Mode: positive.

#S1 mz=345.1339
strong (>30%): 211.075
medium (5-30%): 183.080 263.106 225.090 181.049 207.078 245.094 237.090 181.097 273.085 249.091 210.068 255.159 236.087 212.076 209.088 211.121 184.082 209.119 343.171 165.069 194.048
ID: Likely formula C19H20O6 ([M+H]+, ion C19H21O6+). It comes off at 2.7 min.
Peak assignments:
- m/z 263.106 C18H15O2+ (CH6O4 lost)
- m/z 249.091 C17H13O2+ (C2H8O4 lost)
- m/z 237.090 C16H13O2+ (C3H8O4 lost)
- m/z 225.090 C15H13O2+ (C4H8O4 lost)
- m/z 211.075 C14H11O2+ (C5H10O4 lost)
- m/z 210.068 C14H10O2+•
- m/z 183.080 C13H11O+ (C6H10O5 lost)
- m/z 181.049 C9H9O4+ (C10H12O2 lost)
- m/z 165.069 C13H9+ (C6H12O6 lost)
Candidates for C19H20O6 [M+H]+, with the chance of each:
- Carpinontriol A, O=C1CC(O)C(O)Cc2ccc(O)c(c2)-c2cc(ccc2O)CC1O (0.20)
- O=C1CC(O)Cc2ccc(O)c(c2)-c2cc(ccc2O)CC(O)C1O (0.04)
- other (0.76)

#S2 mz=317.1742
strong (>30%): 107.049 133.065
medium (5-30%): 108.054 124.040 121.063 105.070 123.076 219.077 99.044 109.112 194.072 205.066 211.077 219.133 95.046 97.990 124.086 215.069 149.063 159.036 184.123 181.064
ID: Likely formula C19H24O4 ([M+H]+, ion C19H25O4+). It comes off at 3.2 min.
Peak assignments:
- m/z 133.065 C9H9O+ (C10H16O3 lost)
- m/z 107.049 C7H7O+
- m/z 105.070 C8H9+
- m/z 99.044 C5H7O2+

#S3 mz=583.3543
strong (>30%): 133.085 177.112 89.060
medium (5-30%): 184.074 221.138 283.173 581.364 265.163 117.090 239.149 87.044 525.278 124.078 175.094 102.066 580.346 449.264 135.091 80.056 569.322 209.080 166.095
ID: Small ions: 135.091 C8H11N2+, 102.066 C3H8N3O+, 89.060 C4H9O2+, 87.044 C4H7O2+. Commonly read as 89.060 (polyethylene glycol unit), though other structures fit. It comes off at 3.9 min.

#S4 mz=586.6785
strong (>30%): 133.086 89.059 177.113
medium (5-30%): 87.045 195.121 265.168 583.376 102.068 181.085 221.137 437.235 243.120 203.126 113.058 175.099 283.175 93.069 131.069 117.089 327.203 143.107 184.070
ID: Small ions: 143.107 C8H15O2+, 89.059 C4H9O2+, 87.045 C4H7O2+. Commonly read as 89.059 (polyethylene glycol unit), though other structures fit. It comes off at 3.9 min.

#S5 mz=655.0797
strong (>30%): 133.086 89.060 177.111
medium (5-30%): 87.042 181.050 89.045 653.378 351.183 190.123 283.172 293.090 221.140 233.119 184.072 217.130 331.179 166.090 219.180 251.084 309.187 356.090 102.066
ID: Small ions: 102.066 C3H8N3O+, 89.060 C4H9O2+. Commonly read as 89.060 (polyethylene glycol unit), though other structures fit. It comes off at 4.0 min.

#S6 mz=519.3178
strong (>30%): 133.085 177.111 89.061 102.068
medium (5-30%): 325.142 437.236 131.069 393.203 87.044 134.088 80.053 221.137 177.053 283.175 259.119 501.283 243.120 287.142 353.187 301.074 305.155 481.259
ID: Tentative composition C26H47O10+. It comes off at 4.0 min.
Peak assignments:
- m/z 437.236 C20H37O10+ (C6H10 lost)
- m/z 283.175 C12H27O7+
- m/z 259.119 C12H19O6+
- m/z 89.061 C4H9O2+
- m/z 87.044 C4H7O2+

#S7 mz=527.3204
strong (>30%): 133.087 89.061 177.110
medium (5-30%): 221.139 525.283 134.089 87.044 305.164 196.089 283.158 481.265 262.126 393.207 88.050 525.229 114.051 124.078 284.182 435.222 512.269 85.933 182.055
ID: Small ions: 89.061 C4H9O2+, 87.044 C4H7O2+. Commonly read as 89.061 (polyethylene glycol unit), though other structures fit. It comes off at 4.1 min.

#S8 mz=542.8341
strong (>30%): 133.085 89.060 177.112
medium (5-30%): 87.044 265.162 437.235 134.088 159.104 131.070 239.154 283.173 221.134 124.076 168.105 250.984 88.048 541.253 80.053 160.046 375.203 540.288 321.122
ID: Small ions: 124.076 C7H10NO+, 89.060 C4H9O2+, 87.044 C4H7O2+. Commonly read as 89.060 (polyethylene glycol unit), though other structures fit. It comes off at 4.1 min.

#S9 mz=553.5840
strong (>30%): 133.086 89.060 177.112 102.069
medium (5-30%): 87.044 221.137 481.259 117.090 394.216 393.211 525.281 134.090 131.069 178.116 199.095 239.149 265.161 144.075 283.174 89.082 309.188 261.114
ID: Small ions: 89.060 C4H9O2+, 87.044 C4H7O2+. Commonly read as 89.060 (polyethylene glycol unit), though other structures fit. It comes off at 4.1 min.

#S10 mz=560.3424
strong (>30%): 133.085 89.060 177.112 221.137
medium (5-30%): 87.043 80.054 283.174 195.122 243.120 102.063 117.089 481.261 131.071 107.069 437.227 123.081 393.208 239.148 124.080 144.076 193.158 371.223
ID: Tentative composition C28H50NO10+. It comes off at 4.1 min.
Peak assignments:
- m/z 283.174 C12H27O7+
- m/z 239.148 C10H23O6+
- m/z 195.122 C8H19O5+
- m/z 193.158 C13H21O+
- m/z 131.071 C6H11O3+
- m/z 123.081 C8H11O+
- m/z 89.060 C4H9O2+

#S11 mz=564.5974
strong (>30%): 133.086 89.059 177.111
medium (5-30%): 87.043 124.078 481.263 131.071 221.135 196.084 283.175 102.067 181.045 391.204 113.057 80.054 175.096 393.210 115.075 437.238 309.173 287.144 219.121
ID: Small ions: 131.071 C6H11O3+, 89.059 C4H9O2+, 87.043 C4H7O2+. Commonly read as 89.059 (polyethylene glycol unit), though other structures fit. It comes off at 4.1 min.

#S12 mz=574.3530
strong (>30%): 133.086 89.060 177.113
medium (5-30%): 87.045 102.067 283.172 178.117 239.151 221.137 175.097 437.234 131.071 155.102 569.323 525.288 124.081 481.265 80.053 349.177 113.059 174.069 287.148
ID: Small ions: 131.071 C6H11O3+, 89.060 C4H9O2+, 87.045 C4H7O2+. Commonly read as 89.060 (polyethylene glycol unit), though other structures fit. It comes off at 4.1 min.

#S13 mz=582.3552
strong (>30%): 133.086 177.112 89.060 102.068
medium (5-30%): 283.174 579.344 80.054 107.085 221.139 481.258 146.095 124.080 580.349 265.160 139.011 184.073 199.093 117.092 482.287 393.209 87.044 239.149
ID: Small ions: 107.085 C8H11+, 89.060 C4H9O2+, 87.044 C4H7O2+. Commonly read as 89.060 (polyethylene glycol unit), though other structures fit. It comes off at 4.1 min.

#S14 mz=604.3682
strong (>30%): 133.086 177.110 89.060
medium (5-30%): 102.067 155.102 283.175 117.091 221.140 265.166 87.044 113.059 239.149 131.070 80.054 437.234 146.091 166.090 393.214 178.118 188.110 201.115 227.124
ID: Small ions: 89.060 C4H9O2+, 87.044 C4H7O2+. Commonly read as 89.060 (polyethylene glycol unit), though other structures fit. It comes off at 4.2 min.

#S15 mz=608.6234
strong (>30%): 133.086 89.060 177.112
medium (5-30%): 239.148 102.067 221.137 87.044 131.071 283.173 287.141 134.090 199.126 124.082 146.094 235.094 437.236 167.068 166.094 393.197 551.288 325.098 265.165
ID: Small ions: 131.071 C6H11O3+, 89.060 C4H9O2+, 87.044 C4H7O2+. Commonly read as 89.060 (polyethylene glycol unit), though other structures fit. It comes off at 4.2 min.

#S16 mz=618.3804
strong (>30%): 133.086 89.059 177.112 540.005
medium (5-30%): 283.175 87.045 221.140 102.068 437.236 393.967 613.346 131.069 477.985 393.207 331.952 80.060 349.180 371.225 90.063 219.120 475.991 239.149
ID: Small ions: 89.059 C4H9O2+. Commonly read as 89.059 (polyethylene glycol unit), though other structures fit. It comes off at 4.2 min.

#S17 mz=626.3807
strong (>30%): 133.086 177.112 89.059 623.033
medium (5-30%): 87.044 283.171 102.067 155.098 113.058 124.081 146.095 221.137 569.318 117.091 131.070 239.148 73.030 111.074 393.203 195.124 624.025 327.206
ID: Small ions: 89.059 C4H9O2+, 87.044 C4H7O2+. Commonly read as 89.059 (polyethylene glycol unit), though other structures fit. It comes off at 4.2 min.

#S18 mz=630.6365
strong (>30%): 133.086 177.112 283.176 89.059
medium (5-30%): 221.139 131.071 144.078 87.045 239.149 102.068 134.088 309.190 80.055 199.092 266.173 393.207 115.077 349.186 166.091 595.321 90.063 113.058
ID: Small ions: 131.071 C6H11O3+, 89.059 C4H9O2+. Commonly read as 89.059 (polyethylene glycol unit), though other structures fit. It comes off at 4.2 min.

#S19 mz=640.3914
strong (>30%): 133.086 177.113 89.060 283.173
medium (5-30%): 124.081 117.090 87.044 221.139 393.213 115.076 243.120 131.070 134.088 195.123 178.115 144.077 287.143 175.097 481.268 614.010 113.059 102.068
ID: Small ions: 115.076 C6H11O2+, 89.060 C4H9O2+, 87.044 C4H7O2+. Commonly read as 89.060 (polyethylene glycol unit), though other structures fit. It comes off at 4.2 min.

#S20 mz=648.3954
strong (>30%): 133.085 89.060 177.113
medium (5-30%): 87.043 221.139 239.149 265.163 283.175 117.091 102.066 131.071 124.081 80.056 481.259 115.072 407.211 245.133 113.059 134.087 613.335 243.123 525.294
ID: Small ions: 131.071 C6H11O3+, 89.060 C4H9O2+, 87.043 C4H7O2+. Commonly read as 89.060 (polyethylene glycol unit), though other structures fit. It comes off at 4.2 min.

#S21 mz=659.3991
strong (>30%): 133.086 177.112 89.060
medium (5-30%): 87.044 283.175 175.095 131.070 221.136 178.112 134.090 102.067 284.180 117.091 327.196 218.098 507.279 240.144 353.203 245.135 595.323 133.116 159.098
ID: Small ions: 89.060 C4H9O2+, 87.044 C4H7O2+. Commonly read as 89.060 (polyethylene glycol unit), though other structures fit. It comes off at 4.2 min.

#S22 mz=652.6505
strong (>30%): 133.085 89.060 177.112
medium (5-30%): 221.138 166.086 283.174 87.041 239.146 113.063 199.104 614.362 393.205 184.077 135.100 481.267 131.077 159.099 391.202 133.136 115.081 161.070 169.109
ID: Small ions: 89.060 C4H9O2+. Commonly read as 89.060 (polyethylene glycol unit), though other structures fit. It comes off at 4.2 min.

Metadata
Sample origin: Homo sapiens
Acquired on: maXis
Study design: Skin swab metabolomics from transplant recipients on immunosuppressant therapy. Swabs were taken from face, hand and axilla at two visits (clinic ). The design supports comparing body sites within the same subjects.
Extract: methanol 100%
Treatment: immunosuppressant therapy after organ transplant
Time: clinic visit
Side: Left
Method: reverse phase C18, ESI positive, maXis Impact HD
Clinical group: transplant recipients, chronic illness
Material: face skin swab
Title: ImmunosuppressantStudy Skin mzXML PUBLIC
